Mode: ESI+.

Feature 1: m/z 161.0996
161.0996:1.00 [precursor]
111.1169:0.03 [C8H15+ loss of H2OS]
109.1011:0.02 [C8H13+ loss of H4OS]
105.0369:0.02 [C4H9OS+ loss of C4H8]
97.1012:0.10 [C7H13+ loss of CH4OS]
91.0212:0.02 [C3H7OS+ loss of C5H10]
87.0263:0.03 [C4H7S+ loss of C4H10O]
77.0058:0.08 [C2H5OS+ loss of C6H12]
73.0109:0.02 [C3H5S+ loss of C5H12O]
69.0702:0.31 [C5H9+ loss of C3H8OS]
67.0546:0.03 [C5H7+ loss of C3H10OS]
62.9903:0.30 [CH3OS+ loss of C7H14]
57.0704:0.15 [C4H9+ loss of C4H8OS]
55.0547:0.06 [C4H7+ loss of C4H10OS]
ID: C8H17OS+; most likely C8H16OS as [M+H]+. No structure assigned. Estimated probability 0.82. tR 144 s.
Ranked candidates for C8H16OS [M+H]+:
  1-sulfinyloctane, CCCCCCCC=S=O, p=0.22
  3-butyl-1-oxido-2,3,4,5-tetrahydrothiophen-1-ium, CCCCC1CC[S+]([O-])C1, p=0.04
  2,4,6-trimethylthiane 1-oxide, CC1CC(C)S(=O)C(C)C1, p=0.04
  not listed, p=0.70

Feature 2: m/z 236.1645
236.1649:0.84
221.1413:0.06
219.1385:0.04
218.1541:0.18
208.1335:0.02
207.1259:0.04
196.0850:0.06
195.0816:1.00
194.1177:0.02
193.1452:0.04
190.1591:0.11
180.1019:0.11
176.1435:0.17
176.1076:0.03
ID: Composition C14H22NO2+; not identified further. tR 145 s.

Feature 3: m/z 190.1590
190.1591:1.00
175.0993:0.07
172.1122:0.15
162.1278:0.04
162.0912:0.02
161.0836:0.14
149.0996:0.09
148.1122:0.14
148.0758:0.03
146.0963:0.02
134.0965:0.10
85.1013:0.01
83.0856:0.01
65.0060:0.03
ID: Composition C13H20N+; not identified further. tR 149 s.

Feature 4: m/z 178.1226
178.1223:0.42 [precursor]
162.0498:0.16
160.1123:0.20 [C11H14N+ loss of H2O]
136.1122:0.33 [C9H14N+ loss of C2H2O]
97.1013:0.14 [C7H13+ loss of C4H3NO]
95.0327:1.00
93.0171:0.10
84.0890:0.20
83.0857:0.94 [C6H11+ loss of C5H5NO]
79.0016:0.59
70.0735:0.13
69.0702:0.70 [C5H9+ loss of C6H7NO]
57.0704:0.23 [C4H9+ loss of C7H7NO]
55.0547:0.28 [C4H7+ loss of C7H9NO]
ID: C11H16NO+; most likely C11H15NO as [M+H]+. No structure assigned. Estimated probability 0.80. tR 149 s.

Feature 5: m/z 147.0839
147.0839:1.00 [precursor]
124.0150:0.09
97.1012:0.28 [C7H13+ loss of H2OS]
95.0856:0.07 [C7H11+ loss of H4OS]
91.0213:0.06 [C3H7OS+ loss of C4H8]
87.0264:0.05 [C4H7S+ loss of C3H8O]
85.1013:0.08 [C6H13+ loss of CH2OS]
83.0856:0.08 [C6H11+ loss of CH4OS]
77.0058:0.28 [C2H5OS+ loss of C5H10]
69.0702:0.09 [C5H9+ loss of C2H6OS]
65.0060:0.05 [CH5OS+ loss of C6H10]
62.9903:0.21 [CH3OS+ loss of C6H12]
56.9653:0.07
55.0547:0.30 [C4H7+ loss of C3H8OS]
ID: C7H15OS+; most likely C7H14OS as [M+H]+. No structure assigned. Estimated probability 0.84. tR 158 s.

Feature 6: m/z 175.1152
175.1153:1.00 [precursor]
105.0370:0.04 [C4H9OS+ loss of C5H10]
97.1012:0.10 [C7H13+ loss of C2H6OS]
91.0212:0.11 [C3H7OS+ loss of C6H12]
83.0856:0.19 [C6H11+ loss of C3H8OS]
81.0700:0.04 [C6H9+ loss of C3H10OS]
79.0214:0.03 [C2H7OS+ loss of C7H12]
77.0058:0.39 [C2H5OS+ loss of C7H14]
73.0109:0.03 [C3H5S+ loss of C6H14O]
71.0858:0.05 [C5H11+ loss of C4H8OS]
69.0702:0.38 [C5H9+ loss of C4H10OS]
62.9903:0.09 [CH3OS+ loss of C8H16]
57.0704:0.13 [C4H9+ loss of C5H10OS]
55.0547:0.10 [C4H7+ loss of C5H12OS]
ID: C9H19OS+; most likely C9H18OS as [M+H]+. No structure assigned. Estimated probability 0.78. tR 159 s.

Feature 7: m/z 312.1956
312.1953:1.00 [precursor]
307.0882:0.03
295.1891:0.05
294.1849:0.42 [C20H24NO+ loss of H2O]
289.0778:0.13
284.2007:0.07 [C19H26NO+ loss of CO]
271.0671:0.02
267.1749:0.03 [C19H23O+ loss of CH3NO]
266.1903:0.04 [C19H24N+ loss of CH2O2]
252.1380:0.02 [C17H18NO+ loss of C3H8O]
169.1047:0.03
156.0769:0.03
156.0116:0.02
84.9599:0.02
ID: Best ion formula, uncertain: C20H26NO2+. Estimated probability 0.56. tR 161 s.

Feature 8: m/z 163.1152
163.1152:0.34 [precursor]
85.1013:0.11 [C6H13+ loss of C2H6OS]
79.0214:0.52 [C2H7OS+ loss of C6H12]
65.0060:0.62 [CH5OS+ loss of C7H14]
58.0737:0.03
57.0704:1.00 [C4H9+ loss of C4H10OS]
56.9653:0.01
50.9905:0.03
ID: C8H19OS+; most likely C8H18OS as [M+H]+. No structure assigned. Estimated probability 0.87. tR 165 s.

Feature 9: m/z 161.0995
161.0996:1.00 [precursor]
111.1169:0.08 [C8H15+ loss of H2OS]
109.1012:0.04 [C8H13+ loss of H4OS]
97.1012:0.06 [C7H13+ loss of CH4OS]
91.0212:0.07 [C3H7OS+ loss of C5H10]
87.0264:0.03 [C4H7S+ loss of C4H10O]
83.0857:0.06 [C6H11+ loss of C2H6OS]
79.0214:0.05 [C2H7OS+ loss of C6H10]
77.0058:0.26 [C2H5OS+ loss of C6H12]
69.0702:0.58 [C5H9+ loss of C3H8OS]
67.0546:0.05 [C5H7+ loss of C3H10OS]
62.9903:0.13 [CH3OS+ loss of C7H14]
57.0704:0.09 [C4H9+ loss of C4H8OS]
55.0547:0.08 [C4H7+ loss of C4H10OS]
ID: C8H17OS+; most likely C8H16OS as [M+H]+. No structure assigned. Estimated probability 0.85. tR 169 s.
Ranked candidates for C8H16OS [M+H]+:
  1-sulfinyloctane, CCCCCCCC=S=O, p=0.22
  3-butyl-1-oxido-2,3,4,5-tetrahydrothiophen-1-ium, CCCCC1CC[S+]([O-])C1, p=0.04
  2,4,6-trimethylthiane 1-oxide, CC1CC(C)S(=O)C(C)C1, p=0.04
  not listed, p=0.70

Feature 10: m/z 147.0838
147.0838:1.00 [precursor]
124.0150:0.09
123.9644:0.05
97.1012:0.27 [C7H13+ loss of H2OS]
95.0856:0.06 [C7H11+ loss of H4OS]
91.0213:0.05 [C3H7OS+ loss of C4H8]
87.0264:0.05 [C4H7S+ loss of C3H8O]
85.1013:0.08 [C6H13+ loss of CH2OS]
83.0856:0.07 [C6H11+ loss of CH4OS]
77.0058:0.26 [C2H5OS+ loss of C5H10]
69.0702:0.07 [C5H9+ loss of C2H6OS]
65.0059:0.05 [CH5OS+ loss of C6H10]
62.9903:0.17 [CH3OS+ loss of C6H12]
55.0547:0.26 [C4H7+ loss of C3H8OS]
ID: C7H15OS+; most likely C7H14OS as [M+H]+. No structure assigned. Estimated probability 0.84. tR 172 s.

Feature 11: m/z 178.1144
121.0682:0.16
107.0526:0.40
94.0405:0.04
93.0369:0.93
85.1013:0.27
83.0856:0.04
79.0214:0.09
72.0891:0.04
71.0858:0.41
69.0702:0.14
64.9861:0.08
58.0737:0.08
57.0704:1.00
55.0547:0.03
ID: Unknown. tR 172 s.

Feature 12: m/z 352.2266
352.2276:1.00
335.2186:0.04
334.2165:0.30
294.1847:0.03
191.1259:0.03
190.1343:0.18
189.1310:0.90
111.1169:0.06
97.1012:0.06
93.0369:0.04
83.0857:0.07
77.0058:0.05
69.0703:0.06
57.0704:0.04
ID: Best ion formula, uncertain: C23H30NO2+. tR 173 s.

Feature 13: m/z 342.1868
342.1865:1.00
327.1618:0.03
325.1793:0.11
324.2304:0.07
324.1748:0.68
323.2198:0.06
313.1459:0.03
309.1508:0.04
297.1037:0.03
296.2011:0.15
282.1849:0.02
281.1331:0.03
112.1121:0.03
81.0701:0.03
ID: Candidate ion formulas, none certain: C24H24NO+, score 0.72. Top candidate: [M+H]+ of C24H23NO. If C24H24NO+: fragment formulas: 324.1748 C24H22N+, 281.1331 C22H17+, 112.1121 C7H14N+. tR 183 s.

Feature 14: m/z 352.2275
352.2275:1.00 [precursor]
335.2191:0.02
334.2166:0.14 [C23H28NO+ loss of H2O]
324.2315:0.01 [C22H30NO+ loss of CO]
308.2005:0.02 [C21H26NO+ loss of C2H4O]
306.2216:0.01 [C22H28N+ loss of CH2O2]
305.1764:0.01
294.1848:0.05 [C20H24NO+ loss of C3H6O]
291.1620:0.01
280.1695:0.06 [C19H22NO+ loss of C4H8O]
266.1539:0.05 [C18H20NO+ loss of C5H10O]
252.1384:0.04 [C17H18NO+ loss of C6H12O]
238.1231:0.01 [C16H16NO+ loss of C7H14O]
177.1310:0.07
ID: Best ion formula, uncertain: C23H30NO2+. Estimated probability 0.56. tR 184 s.

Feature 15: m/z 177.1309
177.1310:0.48 [precursor]
135.0839:0.03
93.0370:0.27 [C3H9OS+ loss of C6H12]
85.1013:0.10 [C6H13+ loss of C3H8OS]
83.0857:0.02
79.0215:0.09 [C2H7OS+ loss of C7H14]
75.0265:0.01
72.0891:0.02
71.0859:0.53 [C5H11+ loss of C4H10OS]
69.0702:0.01
65.0060:0.23 [CH5OS+ loss of C8H16]
58.0738:0.02
57.0704:1.00 [C4H9+ loss of C5H12OS]
55.0548:0.03
ID: C9H21OS+; most likely C9H20OS as [M+H]+. No structure assigned. Estimated probability 0.83. tR 185 s.

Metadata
Source given for the study: environmental samples
Acquired on: Q Exactive
Preparation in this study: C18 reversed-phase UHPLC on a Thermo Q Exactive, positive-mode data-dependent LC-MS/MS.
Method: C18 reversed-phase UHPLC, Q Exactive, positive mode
Study: EMP 500 Metabolomics
